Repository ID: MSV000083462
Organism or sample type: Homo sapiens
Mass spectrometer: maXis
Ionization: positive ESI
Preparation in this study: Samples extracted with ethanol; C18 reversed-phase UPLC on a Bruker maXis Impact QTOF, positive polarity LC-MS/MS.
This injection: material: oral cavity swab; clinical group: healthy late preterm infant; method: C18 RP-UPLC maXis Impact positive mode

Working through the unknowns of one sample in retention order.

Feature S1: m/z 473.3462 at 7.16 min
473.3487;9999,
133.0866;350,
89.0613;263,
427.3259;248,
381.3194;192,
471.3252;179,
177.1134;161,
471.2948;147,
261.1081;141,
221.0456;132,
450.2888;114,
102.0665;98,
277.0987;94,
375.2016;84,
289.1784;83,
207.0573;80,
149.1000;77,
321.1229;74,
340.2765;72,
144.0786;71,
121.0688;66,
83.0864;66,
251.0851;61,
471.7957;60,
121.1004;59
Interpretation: Best ion formula, uncertain: C26H49O7+. This scan alone may not settle the call.

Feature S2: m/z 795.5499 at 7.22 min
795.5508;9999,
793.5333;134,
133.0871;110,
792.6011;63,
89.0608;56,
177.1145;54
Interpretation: Best ion formula, uncertain: C39H80NaO14+. Another ion of the same compound would help confirm this.

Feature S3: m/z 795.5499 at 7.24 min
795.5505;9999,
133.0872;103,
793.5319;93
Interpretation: Ion C39H80NaO14+, likely [M+Na]+ of C39H80O14; structure open. Another ion of the same compound would help confirm this. Confidence 0.81.
Peak formulas, by exact mass: 133.0872 = C6H13O3+ | 795.5505 = C39H80NaO14+ (precursor)

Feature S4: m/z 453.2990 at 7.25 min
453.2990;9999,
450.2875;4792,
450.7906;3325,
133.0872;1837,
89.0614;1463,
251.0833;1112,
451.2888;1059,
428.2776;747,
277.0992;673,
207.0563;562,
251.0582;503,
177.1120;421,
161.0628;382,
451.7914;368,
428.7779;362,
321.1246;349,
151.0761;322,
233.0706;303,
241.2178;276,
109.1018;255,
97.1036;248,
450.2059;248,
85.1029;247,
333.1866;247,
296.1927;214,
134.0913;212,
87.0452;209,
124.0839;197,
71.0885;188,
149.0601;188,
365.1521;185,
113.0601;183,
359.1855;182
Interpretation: Best ion formula, uncertain: C27H42NaO4+. Another ion of the same compound would help confirm this.

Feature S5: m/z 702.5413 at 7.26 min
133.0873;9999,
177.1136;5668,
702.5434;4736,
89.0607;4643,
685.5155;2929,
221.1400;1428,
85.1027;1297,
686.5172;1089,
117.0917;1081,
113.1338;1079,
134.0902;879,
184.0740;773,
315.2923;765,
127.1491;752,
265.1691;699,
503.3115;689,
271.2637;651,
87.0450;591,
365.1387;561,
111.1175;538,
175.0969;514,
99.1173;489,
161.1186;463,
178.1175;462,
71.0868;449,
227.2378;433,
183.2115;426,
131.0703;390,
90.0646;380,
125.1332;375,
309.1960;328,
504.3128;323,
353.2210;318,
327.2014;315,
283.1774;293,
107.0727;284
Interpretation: [M+NH4]+ of C35H72O12; a weak lead is CCCCCCCCCCCCCOCCOCCOCCOCCOCCOCCOCCOCCOCCOCCOCCO or something close to it. Class: Organooxygen compounds. This scan alone may not settle the call. Confidence 0.50.
Peak formulas, by exact mass: 71.0868 = C5H11+ | 85.1027 = C6H13+ | 87.0450 = C4H7O2+ | 89.0607 = C4H9O2+ | 99.1173 = C7H15+ | 111.1175 = C8H15+ | 113.1338 = C8H17+ | 117.0917 = C6H13O2+ | 127.1491 = C9H19+ | 133.0873 = C6H13O3+ | 161.1186 = C8H17O3+ | 175.0969 = C8H15O4+ | 177.1136 = C8H17O4+ | 183.2115 = C13H27+ | 184.0740 = C12H10NO+ | 227.2378 = C15H31O+ | 271.2637 = C17H35O2+ | 685.5155 = C35H73O12+ (loss of NH3)
Structure candidates for C35H72O12 [M+NH4]+, most likely first: 33% CCCCCCCCCCCCCOCCOCCOCCOCCOCCOCCOCCOCCOCCOCCOCCO | 6% CC(C)CCCCCCCCCCOCCOCCOCCOCCOCCOCCOCCOCCOCCOCCOCCO | 61% none of these

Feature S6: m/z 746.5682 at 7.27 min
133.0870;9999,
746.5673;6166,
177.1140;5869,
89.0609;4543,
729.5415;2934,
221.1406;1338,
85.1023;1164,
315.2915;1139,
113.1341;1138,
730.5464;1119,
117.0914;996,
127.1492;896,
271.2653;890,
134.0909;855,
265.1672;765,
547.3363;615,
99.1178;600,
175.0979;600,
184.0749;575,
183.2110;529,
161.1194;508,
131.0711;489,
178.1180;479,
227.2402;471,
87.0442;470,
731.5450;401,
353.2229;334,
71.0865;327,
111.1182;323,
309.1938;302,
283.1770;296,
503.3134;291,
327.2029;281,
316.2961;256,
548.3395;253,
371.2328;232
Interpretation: Best ion formula, uncertain: C37H80NO13+. This scan alone may not settle the call. Confidence 0.63.
Peak formulas, by exact mass: 85.1023 = C6H13+ | 87.0442 = C4H7O2+ | 89.0609 = C4H9O2+ | 99.1178 = C7H15+ | 113.1341 = C8H17+ | 117.0914 = C6H13O2+ | 127.1492 = C9H19+ | 131.0711 = C6H11O3+ | 133.0870 = C6H13O3+ | 175.0979 = C8H15O4+ | 183.2110 = C13H27+ | 184.0749 = C12H10NO+ | 271.2653 = C17H35O2+ | 547.3363 = C24H51O13+ | 729.5415 = C37H77O13+ (loss of NH3) | 746.5673 = C37H80NO13+ (precursor)

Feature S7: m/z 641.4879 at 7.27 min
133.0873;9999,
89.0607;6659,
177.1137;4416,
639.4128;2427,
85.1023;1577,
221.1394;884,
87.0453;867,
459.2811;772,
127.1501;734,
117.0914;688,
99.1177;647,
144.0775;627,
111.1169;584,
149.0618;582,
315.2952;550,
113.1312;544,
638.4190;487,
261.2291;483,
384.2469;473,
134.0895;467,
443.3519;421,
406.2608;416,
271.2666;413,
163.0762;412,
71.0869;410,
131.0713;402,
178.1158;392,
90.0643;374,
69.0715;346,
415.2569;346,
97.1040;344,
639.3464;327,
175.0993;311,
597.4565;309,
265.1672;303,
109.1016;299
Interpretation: Ion C33H69O11+, likely [M+H]+ of C33H68O11; structure open. Class: Organooxygen compounds. This scan alone may not settle the call. Confidence 0.84.
Peak formulas, by exact mass: 71.0869 = C5H11+ | 85.1023 = C6H13+ | 87.0453 = C4H7O2+ | 89.0607 = C4H9O2+ | 99.1177 = C7H15+ | 111.1169 = C8H15+ | 113.1312 = C8H17+ | 117.0914 = C6H13O2+ | 131.0713 = C6H11O3+ | 133.0873 = C6H13O3+ | 163.0762 = C10H11O2+ | 177.1137 = C8H17O4+ | 221.1394 = C10H21O5+ | 459.2811 = C20H43O11+
Structure candidates for C33H68O11 [M+H]+, most likely first: 27% C13-Alcohol-10-ethoxylate, CCCCCCCCCCCCCOCCOCCOCCOCCOCCOCCOCCOCCOCCOCCO | 73% none of these

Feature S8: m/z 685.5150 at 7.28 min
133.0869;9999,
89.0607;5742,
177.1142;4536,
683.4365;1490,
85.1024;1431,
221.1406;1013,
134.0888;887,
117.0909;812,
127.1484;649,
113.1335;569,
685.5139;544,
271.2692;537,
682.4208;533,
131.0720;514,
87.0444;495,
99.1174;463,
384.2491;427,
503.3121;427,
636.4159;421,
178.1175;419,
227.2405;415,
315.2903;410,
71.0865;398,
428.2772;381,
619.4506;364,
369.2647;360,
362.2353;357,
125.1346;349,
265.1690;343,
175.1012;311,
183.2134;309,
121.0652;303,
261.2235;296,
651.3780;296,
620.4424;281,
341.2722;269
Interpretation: [M+H]+ of C35H72O12; a weak lead is CCCCCCCCCCCCCOCCOCCOCCOCCOCCOCCOCCOCCOCCOCCOCCO or something close to it. Class: Organooxygen compounds. Confidence 0.50.
Peak formulas, by exact mass: 85.1024 = C6H13+ | 87.0444 = C4H7O2+ | 89.0607 = C4H9O2+ | 99.1174 = C7H15+ | 113.1335 = C8H17+ | 117.0909 = C6H13O2+ | 127.1484 = C9H19+ | 133.0869 = C6H13O3+ | 221.1406 = C10H21O5+ | 315.2903 = C19H39O3+ | 685.5139 = C35H73O12+ (precursor)
Structure candidates for C35H72O12 [M+H]+, most likely first: 42% CCCCCCCCCCCCCOCCOCCOCCOCCOCCOCCOCCOCCOCCOCCOCCO | 5% CC(C)CCCCCCCCCCOCCOCCOCCOCCOCCOCCOCCOCCOCCOCCOCCO | 53% none of these

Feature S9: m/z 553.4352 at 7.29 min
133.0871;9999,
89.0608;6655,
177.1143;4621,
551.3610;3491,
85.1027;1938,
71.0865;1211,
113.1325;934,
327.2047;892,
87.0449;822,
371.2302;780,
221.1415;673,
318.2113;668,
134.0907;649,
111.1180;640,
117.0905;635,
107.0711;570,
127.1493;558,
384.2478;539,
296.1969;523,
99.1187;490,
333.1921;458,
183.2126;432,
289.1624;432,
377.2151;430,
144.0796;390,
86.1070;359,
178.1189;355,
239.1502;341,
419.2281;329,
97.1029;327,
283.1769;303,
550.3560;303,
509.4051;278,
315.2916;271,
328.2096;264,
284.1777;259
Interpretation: Ion C29H61O9+, likely [M+H]+ of C29H60O9; structure open. Class: Organooxygen compounds. This scan alone may not settle the call. Confidence 0.88.
Peak formulas, by exact mass: 71.0865 = C5H11+ | 85.1027 = C6H13+ | 87.0449 = C4H7O2+ | 89.0608 = C4H9O2+ | 107.0711 = C4H11O3+ | 111.1180 = C8H15+ | 113.1325 = C8H17+ | 117.0905 = C6H13O2+ | 127.1493 = C9H19+ | 133.0871 = C6H13O3+ | 289.1624 = C14H25O6+ | 327.2047 = C14H31O8+ | 371.2302 = C16H35O9+
Structure candidates for C29H60O9 [M+H]+, most likely first: 19% CCCCCCCCCCCCCOCCOCCOCCOCCOCCOCCOCCOCCO | 81% none of these

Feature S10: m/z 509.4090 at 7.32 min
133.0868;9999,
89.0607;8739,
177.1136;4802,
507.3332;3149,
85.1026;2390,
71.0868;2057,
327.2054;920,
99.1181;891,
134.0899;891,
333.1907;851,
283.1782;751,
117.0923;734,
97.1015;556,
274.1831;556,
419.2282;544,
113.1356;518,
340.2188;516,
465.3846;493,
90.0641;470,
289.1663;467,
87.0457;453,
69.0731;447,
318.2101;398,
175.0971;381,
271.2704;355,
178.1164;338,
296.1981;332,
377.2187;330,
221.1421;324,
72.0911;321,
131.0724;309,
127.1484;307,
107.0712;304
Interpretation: Best ion formula, uncertain: C27H57O8+. Confidence 0.52.
Peak formulas, by exact mass: 71.0868 = C5H11+ | 85.1026 = C6H13+ | 87.0457 = C4H7O2+ | 97.1015 = C7H13+ | 99.1181 = C7H15+ | 117.0923 = C6H13O2+
Structure candidates for C27H56O8 [M+H]+, most likely first: 21% CCCCCCCCCCCCCOCCOCCOCCOCCOCCOCCOCCO | 4% CC(C)CCCCCCCCCCOCCOCCOCCOCCOCCOCCOCCO | 75% none of these

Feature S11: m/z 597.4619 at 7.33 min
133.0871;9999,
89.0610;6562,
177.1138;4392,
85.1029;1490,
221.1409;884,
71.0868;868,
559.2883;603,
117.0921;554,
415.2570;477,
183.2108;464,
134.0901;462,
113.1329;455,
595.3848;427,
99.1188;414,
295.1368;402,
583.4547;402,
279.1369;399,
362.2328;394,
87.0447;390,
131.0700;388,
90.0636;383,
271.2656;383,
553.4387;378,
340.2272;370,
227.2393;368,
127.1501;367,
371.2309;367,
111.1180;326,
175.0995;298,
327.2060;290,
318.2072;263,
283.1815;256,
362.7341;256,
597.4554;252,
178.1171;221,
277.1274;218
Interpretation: Ion C31H65O10+, likely [M+H]+ of C31H64O10; structure open. Class: Organooxygen compounds. This scan alone may not settle the call. Confidence 0.89.
Peak formulas, by exact mass: 71.0868 = C5H11+ | 85.1029 = C6H13+ | 89.0610 = C4H9O2+ | 113.1329 = C8H17+ | 117.0921 = C6H13O2+ | 133.0871 = C6H13O3+ | 177.1138 = C8H17O4+ | 183.2108 = C13H27+ | 295.1368 = C12H23O8+ | 415.2570 = C18H39O10+ | 597.4554 = C31H65O10+ (precursor)
Structure candidates for C31H64O10 [M+H]+, most likely first: 21% CCCCCCCCCCCCCOCCOCCOCCOCCOCCOCCOCCOCCOCCO | 3% CC(C)CCCCCCCCCCOCCOCCOCCOCCOCCOCCOCCOCCOCCO | 3% CCCCCCCCCCC(C)COCCOCCOCCOCCOCCOCCOCCOCCOCCO | 73% none of these

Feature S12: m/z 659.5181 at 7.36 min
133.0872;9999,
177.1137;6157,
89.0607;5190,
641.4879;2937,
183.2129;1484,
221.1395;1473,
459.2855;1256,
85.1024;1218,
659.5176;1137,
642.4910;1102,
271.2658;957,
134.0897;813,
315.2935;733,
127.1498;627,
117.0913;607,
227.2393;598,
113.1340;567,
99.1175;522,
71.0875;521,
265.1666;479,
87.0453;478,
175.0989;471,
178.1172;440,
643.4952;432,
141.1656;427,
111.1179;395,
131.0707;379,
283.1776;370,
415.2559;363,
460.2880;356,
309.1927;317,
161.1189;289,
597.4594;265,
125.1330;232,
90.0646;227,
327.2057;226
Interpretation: Best ion formula, uncertain: C39H72NaO6+.
Peak formulas, by exact mass: 85.1024 = C6H13+ | 87.0453 = C4H7O2+ | 99.1175 = C7H15+ | 113.1340 = C8H17+ | 117.0913 = C6H13O2+ | 265.1666 = C12H25O6+ | 271.2658 = C17H35O2+ | 659.5176 = C39H72NaO6+ (precursor)

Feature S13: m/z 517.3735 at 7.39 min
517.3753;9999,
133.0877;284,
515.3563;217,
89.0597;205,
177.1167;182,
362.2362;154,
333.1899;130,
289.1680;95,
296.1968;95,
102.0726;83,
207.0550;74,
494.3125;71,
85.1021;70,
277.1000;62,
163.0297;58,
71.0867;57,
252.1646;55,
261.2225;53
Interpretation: The ion is C26H54NaO8+. Another ion of the same compound would help confirm this.

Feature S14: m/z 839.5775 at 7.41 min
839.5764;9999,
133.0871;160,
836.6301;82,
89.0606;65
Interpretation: Best ion formula, uncertain: C41H84NaO15+. This scan alone may not settle the call. Confidence 0.70.
Peak formulas, by exact mass: 89.0606 = C4H9O2+ | 133.0871 = C6H13O3+ | 839.5764 = C41H84NaO15+ (precursor)
Structure candidates for C41H84O15 [M+Na]+, most likely first: 29% CCCCCCCCCCCCCOCCOCCOCCOCCOCCOCCOCCOCCOCCOCCOCCOCCOCCOCCO | 3% CC(C)CCCCCCCCCCOCCOCCOCCOCCOCCOCCOCCOCCOCCOCCOCCOCCOCCOCCO | 68% none of these

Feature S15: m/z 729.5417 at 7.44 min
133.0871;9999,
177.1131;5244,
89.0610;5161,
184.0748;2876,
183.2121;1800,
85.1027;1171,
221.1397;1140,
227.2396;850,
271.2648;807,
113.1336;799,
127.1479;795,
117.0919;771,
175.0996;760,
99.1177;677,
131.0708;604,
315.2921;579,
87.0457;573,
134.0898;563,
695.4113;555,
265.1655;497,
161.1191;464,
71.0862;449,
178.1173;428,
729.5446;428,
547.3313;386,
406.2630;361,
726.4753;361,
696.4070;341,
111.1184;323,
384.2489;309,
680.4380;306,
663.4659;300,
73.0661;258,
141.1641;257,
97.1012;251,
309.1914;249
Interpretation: Best ion formula, uncertain: C37H77O13+. Another ion of the same compound would help confirm this. Confidence 0.83.
Peak formulas, by exact mass: 71.0862 = C5H11+ | 85.1027 = C6H13+ | 87.0457 = C4H7O2+ | 89.0610 = C4H9O2+ | 99.1177 = C7H15+ | 113.1336 = C8H17+ | 117.0919 = C6H13O2+ | 127.1479 = C9H19+ | 131.0708 = C6H11O3+ | 133.0871 = C6H13O3+ | 177.1131 = C8H17O4+ | 183.2121 = C13H27+ | 221.1397 = C10H21O5+ | 265.1655 = C12H25O6+ | 271.2648 = C17H35O2+ | 315.2921 = C19H39O3+

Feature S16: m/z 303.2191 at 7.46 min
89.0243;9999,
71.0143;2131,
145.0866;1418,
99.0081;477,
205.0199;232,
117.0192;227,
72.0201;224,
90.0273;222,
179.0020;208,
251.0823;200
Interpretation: Tentatively dibutyl 2-butoxybutanedioate, CCCCOC(=O)CC(OCCCC)C(=O)OCCCC (C16H30O5, [M+H]+). This scan alone may not settle the call. Confidence 0.53.
Peak formulas, by exact mass: 71.0143 = C3H3O2+ | 89.0243 = C3H5O3+ | 99.0081 = C4H3O3+ | 145.0866 = C7H13O3+
Structure candidates for C16H30O5 [M+H]+, most likely first: 53% dibutyl 2-butoxybutanedioate, CCCCOC(=O)CC(OCCCC)C(=O)OCCCC | 8% bis(2-methylpropyl) 2-(2-methylpropoxy)butanedioate, CC(C)COC(=O)CC(OCC(C)C)C(=O)OCC(C)C | 39% none of these
